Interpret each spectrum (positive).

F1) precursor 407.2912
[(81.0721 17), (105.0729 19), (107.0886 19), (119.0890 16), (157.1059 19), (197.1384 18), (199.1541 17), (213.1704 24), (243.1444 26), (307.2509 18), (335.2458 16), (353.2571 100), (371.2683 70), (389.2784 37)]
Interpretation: Ranked ion formulas (unconfirmed): C23H39N2O4+ (38% of fragment height). The first would be C23H38N2O4 as [M+H]+. Assuming C23H39N2O4+: fragment formulas: 389.2784 C23H37N2O3+, 371.2683 C23H35N2O2+, 353.2571 C23H33N2O+. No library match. Retention 5.9 min.

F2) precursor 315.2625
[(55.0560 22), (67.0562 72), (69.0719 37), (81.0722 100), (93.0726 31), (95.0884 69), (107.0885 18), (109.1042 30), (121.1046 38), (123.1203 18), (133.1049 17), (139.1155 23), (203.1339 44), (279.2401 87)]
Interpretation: Best ion formula, uncertain: C17H35N2O3+. This scan alone may not settle the call. Some main peaks are unassigned, so the spectrum may be mixed. Retention 5.8 min.

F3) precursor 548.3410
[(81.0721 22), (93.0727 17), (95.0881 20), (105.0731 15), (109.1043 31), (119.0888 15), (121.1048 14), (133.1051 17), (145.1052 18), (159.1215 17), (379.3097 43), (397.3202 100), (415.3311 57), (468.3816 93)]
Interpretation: Ranked ion formulas (unconfirmed): C31H50NO5S+ (62% of fragment height). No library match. Retention 5.7 min.

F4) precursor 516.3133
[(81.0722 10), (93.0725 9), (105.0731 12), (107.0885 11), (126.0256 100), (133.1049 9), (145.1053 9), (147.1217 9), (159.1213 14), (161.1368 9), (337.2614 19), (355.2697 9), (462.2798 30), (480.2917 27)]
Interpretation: Precursor loses 2 H2O to 480.2917, 3 H2O to 462.2798. No confident formula. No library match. Retention 5.4 min.

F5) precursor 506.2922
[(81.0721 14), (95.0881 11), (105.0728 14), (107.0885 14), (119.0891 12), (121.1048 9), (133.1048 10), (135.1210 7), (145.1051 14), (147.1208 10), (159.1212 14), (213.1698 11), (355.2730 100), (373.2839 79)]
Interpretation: Ranked ion formulas (unconfirmed): C28H44NO5S+ (57% of fragment height). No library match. Retention 5.6 min.

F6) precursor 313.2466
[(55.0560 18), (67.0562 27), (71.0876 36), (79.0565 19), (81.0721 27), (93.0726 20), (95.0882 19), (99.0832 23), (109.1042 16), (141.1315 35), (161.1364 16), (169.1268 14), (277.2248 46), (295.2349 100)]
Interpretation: Precursor loses H2O to 295.2349, 2 H2O to 277.2248. No confident formula. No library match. Retention 6.1 min.

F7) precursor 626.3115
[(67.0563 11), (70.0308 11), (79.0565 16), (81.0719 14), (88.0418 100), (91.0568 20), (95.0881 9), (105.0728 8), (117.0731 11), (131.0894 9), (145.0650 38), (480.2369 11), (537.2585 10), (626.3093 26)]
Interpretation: Best ion formula, uncertain: C33H45N4O6S+. What was isolated is the M+1 isotope of that ion. Retention 5.9 min.

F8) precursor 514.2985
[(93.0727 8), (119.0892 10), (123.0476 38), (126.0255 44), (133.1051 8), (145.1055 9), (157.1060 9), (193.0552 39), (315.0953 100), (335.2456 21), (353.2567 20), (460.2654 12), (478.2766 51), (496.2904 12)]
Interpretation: Precursor loses 2 H2O to 478.2766, 3 H2O to 460.2654. No confident formula. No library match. Retention 5.2 min.

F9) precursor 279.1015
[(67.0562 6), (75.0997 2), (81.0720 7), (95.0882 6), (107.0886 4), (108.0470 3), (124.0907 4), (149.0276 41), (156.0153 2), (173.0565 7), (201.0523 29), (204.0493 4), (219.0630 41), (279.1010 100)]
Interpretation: Best ion formula, uncertain: C18H15O3+. May be an in-source fragment. Some main peaks are unassigned, so the spectrum may be mixed. Retention 6.4 min.

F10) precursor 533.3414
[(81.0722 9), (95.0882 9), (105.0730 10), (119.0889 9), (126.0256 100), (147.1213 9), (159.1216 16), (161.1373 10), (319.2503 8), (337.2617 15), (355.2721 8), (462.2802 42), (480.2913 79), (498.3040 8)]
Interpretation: Ranked ion formulas (unconfirmed): C30H49N2O4S+ (65% of fragment height). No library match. Retention 5.1 min.

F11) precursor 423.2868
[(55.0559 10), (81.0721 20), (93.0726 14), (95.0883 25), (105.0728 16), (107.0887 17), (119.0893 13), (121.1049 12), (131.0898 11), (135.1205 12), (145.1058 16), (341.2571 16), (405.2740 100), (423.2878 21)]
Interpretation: Ranked ion formulas (unconfirmed): C23H39N2O5+ (22% of fragment height). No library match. Retention 6.0 min.

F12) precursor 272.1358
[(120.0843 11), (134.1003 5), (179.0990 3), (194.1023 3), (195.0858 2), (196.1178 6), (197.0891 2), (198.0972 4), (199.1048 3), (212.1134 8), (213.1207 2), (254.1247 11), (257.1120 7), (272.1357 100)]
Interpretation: Precursor loses H2O to 254.1247. No confident formula. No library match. Retention 5.7 min.

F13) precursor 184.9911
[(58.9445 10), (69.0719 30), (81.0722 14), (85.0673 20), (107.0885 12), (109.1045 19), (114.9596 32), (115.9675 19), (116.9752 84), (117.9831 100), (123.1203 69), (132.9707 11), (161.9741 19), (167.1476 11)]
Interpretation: Likely inorganic or metal-containing ion. This scan alone may not settle the call. Estimated probability 0.72. Retention 5.7 min.

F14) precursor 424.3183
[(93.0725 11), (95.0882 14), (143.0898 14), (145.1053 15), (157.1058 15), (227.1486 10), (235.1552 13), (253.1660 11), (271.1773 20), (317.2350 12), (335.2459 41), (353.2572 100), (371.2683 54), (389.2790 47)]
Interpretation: Ranked ion formulas (unconfirmed): C23H42N3O4+ (52% of fragment height). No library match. Retention 5.9 min.

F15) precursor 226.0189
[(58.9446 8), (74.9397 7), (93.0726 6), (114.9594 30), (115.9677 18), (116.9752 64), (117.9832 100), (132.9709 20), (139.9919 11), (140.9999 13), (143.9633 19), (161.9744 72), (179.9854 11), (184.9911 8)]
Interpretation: Likely inorganic or metal-containing ion. Estimated probability 0.80. Retention 6.0 min.

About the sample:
Species: Mus musculus
Instrument: Q Exactive
Project: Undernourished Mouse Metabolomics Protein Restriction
